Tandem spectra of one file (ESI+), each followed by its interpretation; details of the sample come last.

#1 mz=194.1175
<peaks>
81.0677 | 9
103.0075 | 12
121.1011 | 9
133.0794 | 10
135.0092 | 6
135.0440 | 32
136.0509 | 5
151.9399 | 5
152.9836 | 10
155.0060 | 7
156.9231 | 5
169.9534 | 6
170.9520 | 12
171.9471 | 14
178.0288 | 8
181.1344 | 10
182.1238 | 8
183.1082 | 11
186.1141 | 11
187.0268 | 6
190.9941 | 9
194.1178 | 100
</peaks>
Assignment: Tentative composition C11H16NO2+. It comes off at 9.3 min.

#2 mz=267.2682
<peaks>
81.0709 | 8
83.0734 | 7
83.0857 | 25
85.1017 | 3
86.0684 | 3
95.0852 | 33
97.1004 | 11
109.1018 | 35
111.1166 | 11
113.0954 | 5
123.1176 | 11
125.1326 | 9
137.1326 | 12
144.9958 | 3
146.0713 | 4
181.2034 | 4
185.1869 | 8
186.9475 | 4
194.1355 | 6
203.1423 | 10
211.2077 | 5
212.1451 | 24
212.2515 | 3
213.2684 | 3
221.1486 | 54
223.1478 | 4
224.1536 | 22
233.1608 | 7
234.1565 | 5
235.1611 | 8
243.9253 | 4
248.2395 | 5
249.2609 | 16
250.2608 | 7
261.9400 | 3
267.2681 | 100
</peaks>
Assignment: The ion is C18H35O+. It comes off at 9.3 min.

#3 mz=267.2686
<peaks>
81.0705 | 25 = C6H9+ (C12H26O lost)
83.0864 | 37 = C6H11+ (C12H24O lost)
85.1018 | 4 = C6H13+ (C12H22O lost)
95.0845 | 31 = C7H11+ (C11H24O lost)
97.1022 | 40 = C7H13+ (C11H22O lost)
99.1143 | 3
109.1008 | 20 = C8H13+ (C10H22O lost)
110.1037 | 4
111.1154 | 12 = C8H15+ (C10H20O lost)
123.1157 | 15 = C9H15+ (C9H20O lost)
125.1307 | 4
137.1325 | 7 = C10H17+ (C8H18O lost)
151.1169 | 4
151.1477 | 9 = C11H19+ (C7H16O lost)
165.1710 | 5
167.1789 | 9 = C12H23+ (C6H12O lost)
169.1718 | 4
179.1802 | 8 = C13H23+ (C5H12O lost)
193.1918 | 7
197.1886 | 5 = C13H25O+ (C5H10 lost)
203.1374 | 5
212.1427 | 42
213.1472 | 5
219.2244 | 3
221.1213 | 5
221.1508 | 65
222.1488 | 6
224.1548 | 11
224.2070 | 5
233.1593 | 16
234.1618 | 8
243.9399 | 4
244.1675 | 6
249.2578 | 40 = C18H33+ (H2O lost)
250.2595 | 11
267.2668 | 100 = C18H35O+ precursor
</peaks>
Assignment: The ion is C18H35O+. Confidence 1.00. It comes off at 9.4 min.

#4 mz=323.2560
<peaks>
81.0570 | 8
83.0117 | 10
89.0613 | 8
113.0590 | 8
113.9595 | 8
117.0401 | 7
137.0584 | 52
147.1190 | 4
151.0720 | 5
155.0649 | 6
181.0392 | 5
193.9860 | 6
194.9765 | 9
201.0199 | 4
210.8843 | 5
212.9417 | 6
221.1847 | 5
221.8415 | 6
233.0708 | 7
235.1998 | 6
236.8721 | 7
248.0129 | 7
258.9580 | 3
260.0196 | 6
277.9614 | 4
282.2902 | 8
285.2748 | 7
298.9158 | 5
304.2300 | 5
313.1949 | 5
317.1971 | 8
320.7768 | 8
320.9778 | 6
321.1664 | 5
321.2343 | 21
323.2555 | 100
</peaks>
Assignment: Tentative composition C20H35O3+. A better scan would help confirm this. It comes off at 9.4 min.

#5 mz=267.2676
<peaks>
81.0694 | 9 = C6H9+ (C12H26O lost)
83.0862 | 30 = C6H11+ (C12H24O lost)
92.9168 | 3
95.0847 | 29 = C7H11+ (C11H24O lost)
96.0900 | 6
97.1009 | 22 = C7H13+ (C11H22O lost)
109.1007 | 45 = C8H13+ (C10H22O lost)
110.1020 | 4
111.1170 | 7 = C8H15+ (C10H20O lost)
123.1172 | 15 = C9H15+ (C9H20O lost)
124.1195 | 4
128.0011 | 3
137.1324 | 7 = C10H17+ (C8H18O lost)
139.1486 | 5 = C10H19+ (C8H16O lost)
151.1454 | 7
165.1622 | 5 = C12H21+ (C6H14O lost)
167.1810 | 5
171.1727 | 7 = C11H23O+ (C7H12 lost)
185.1903 | 5 = C12H25O+ (C6H10 lost)
193.1996 | 4
203.1376 | 6
209.2326 | 3
210.9187 | 3
212.1429 | 29
214.1319 | 4
214.8818 | 3
221.1508 | 53
222.1516 | 9
224.1487 | 9
233.1613 | 13
235.1607 | 3
238.9157 | 8
244.1418 | 6
249.2576 | 30 = C18H33+ (H2O lost)
250.2678 | 4
267.2688 | 100 = C18H35O+ precursor
</peaks>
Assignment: The ion is C18H35O+. Confidence 1.00. It comes off at 9.4 min.

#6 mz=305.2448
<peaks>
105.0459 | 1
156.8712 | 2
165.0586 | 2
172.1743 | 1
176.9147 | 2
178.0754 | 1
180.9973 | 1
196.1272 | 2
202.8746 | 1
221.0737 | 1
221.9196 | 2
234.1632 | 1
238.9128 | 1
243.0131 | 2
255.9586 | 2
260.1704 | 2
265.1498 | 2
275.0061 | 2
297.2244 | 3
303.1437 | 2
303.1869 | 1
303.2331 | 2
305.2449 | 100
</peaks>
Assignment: The ion is C20H33O2+. A better scan would help confirm this. It comes off at 9.4 min.

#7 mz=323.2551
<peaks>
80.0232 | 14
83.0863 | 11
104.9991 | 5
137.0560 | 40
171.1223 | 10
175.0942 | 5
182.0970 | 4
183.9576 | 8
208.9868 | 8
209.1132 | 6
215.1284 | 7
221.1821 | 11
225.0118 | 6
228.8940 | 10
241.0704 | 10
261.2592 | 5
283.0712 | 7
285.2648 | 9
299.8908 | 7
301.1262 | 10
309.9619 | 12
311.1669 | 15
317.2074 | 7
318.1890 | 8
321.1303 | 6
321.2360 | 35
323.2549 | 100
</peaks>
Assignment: Tentative composition C20H35O3+. A better scan would help confirm this. Some main peaks are unassigned, so the spectrum may be mixed. It comes off at 9.4 min.

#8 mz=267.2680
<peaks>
81.0703 | 20 = C6H9+ (C12H26O lost)
83.0846 | 44 = C6H11+ (C12H24O lost)
95.0861 | 14 = C7H11+ (C11H24O lost)
97.1004 | 29 = C7H13+ (C11H22O lost)
109.1020 | 45 = C8H13+ (C10H22O lost)
111.1167 | 19 = C8H15+ (C10H20O lost)
123.1147 | 18
125.1359 | 5
137.1304 | 13
139.1492 | 6 = C10H19+ (C8H16O lost)
151.1506 | 6
165.1615 | 6
171.1149 | 4
171.1744 | 5 = C11H23O+ (C7H12 lost)
179.1805 | 11 = C13H23+ (C5H12O lost)
185.1916 | 6
186.1921 | 5
193.1967 | 4
198.0583 | 5
198.1340 | 4
203.1366 | 6
212.1459 | 34
213.8745 | 4
221.1469 | 76
222.1467 | 9
224.1579 | 5
225.1009 | 5
233.1609 | 20
238.9057 | 4
244.0992 | 4
244.1674 | 5
249.2577 | 35 = C18H33+ (H2O lost)
250.2588 | 6
262.9252 | 4
265.2573 | 4
267.2666 | 100 = C18H35O+ precursor
</peaks>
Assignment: The ion is C18H35O+. Confidence 1.00. It comes off at 9.4 min.

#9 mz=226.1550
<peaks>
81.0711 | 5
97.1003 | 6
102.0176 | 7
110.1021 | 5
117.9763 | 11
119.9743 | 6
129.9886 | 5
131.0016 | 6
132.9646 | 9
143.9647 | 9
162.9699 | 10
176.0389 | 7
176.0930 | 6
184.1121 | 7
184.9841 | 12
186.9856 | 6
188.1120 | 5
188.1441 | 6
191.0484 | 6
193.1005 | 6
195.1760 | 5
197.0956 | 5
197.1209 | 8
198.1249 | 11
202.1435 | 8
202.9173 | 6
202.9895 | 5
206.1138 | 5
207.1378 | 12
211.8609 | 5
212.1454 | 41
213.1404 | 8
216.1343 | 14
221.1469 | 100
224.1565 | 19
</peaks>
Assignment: By mass alone: 97.1003 C7H13+. It comes off at 9.5 min.

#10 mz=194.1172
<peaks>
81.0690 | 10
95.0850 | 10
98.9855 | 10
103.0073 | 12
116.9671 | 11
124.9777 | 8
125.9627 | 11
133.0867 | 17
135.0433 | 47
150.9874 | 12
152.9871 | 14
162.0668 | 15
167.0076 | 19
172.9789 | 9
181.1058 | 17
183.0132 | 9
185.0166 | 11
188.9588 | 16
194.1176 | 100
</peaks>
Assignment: Tentative composition C11H16NO2+. It comes off at 9.5 min.

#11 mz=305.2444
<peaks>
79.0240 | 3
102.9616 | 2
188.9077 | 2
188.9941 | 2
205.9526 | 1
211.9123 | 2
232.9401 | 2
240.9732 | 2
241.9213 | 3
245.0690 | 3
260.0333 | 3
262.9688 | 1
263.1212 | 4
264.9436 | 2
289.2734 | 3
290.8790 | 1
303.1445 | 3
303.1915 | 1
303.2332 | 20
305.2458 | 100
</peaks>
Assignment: Tentative composition C20H33O2+. A better scan would help confirm this. It comes off at 9.6 min.

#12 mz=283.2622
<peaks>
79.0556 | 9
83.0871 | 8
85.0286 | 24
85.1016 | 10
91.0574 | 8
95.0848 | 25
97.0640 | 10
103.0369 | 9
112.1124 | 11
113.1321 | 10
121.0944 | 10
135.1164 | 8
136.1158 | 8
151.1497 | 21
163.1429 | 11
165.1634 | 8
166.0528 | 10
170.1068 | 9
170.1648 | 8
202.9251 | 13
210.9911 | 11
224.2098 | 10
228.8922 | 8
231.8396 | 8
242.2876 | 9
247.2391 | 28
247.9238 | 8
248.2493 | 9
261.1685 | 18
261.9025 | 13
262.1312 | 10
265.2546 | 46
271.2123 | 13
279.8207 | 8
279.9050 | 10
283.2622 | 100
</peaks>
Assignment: The ion is C18H35O2+. It comes off at 9.6 min.

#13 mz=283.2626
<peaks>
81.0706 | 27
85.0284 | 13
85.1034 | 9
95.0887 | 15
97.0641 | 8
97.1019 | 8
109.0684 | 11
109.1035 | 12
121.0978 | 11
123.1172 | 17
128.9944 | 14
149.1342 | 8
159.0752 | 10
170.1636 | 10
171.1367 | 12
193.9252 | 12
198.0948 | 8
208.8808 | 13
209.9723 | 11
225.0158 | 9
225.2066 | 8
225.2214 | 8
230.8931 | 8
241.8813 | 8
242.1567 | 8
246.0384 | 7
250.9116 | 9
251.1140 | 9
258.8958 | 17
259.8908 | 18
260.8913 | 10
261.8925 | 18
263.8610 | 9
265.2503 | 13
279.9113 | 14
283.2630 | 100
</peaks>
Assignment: The ion is C18H35O2+. It comes off at 9.7 min.

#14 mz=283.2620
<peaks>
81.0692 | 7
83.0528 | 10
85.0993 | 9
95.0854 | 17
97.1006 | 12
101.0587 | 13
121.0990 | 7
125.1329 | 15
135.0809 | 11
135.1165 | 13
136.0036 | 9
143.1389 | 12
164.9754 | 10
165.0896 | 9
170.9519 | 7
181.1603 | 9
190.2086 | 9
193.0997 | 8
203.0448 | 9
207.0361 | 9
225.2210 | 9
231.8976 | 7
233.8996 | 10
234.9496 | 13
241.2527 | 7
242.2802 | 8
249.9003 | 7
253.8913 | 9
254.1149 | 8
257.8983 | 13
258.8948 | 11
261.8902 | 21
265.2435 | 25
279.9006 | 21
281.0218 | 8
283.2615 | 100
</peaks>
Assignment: The ion is C18H35O2+. A better scan would help confirm this. It comes off at 9.7 min.

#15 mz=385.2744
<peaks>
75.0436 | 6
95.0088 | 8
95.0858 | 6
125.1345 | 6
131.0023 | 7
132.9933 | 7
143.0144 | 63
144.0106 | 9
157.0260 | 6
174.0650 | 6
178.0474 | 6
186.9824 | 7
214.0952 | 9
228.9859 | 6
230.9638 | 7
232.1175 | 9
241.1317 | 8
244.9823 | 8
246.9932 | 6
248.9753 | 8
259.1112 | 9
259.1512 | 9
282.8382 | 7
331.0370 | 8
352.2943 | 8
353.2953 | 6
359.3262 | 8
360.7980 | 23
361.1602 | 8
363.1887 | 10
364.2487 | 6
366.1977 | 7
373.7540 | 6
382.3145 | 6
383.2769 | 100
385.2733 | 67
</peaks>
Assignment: By mass alone: 95.0858 C7H11+, 75.0436 C3H7O2+. It comes off at 9.7 min.

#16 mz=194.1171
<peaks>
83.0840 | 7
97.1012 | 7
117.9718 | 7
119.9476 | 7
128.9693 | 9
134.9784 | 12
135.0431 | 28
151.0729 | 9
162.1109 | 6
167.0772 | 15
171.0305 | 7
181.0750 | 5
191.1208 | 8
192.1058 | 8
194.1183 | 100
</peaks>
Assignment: Tentative composition C11H16NO2+. It comes off at 9.7 min.

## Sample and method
MS platform: maXis
This injection: run type: blank
Project: CalTech murine model autism study
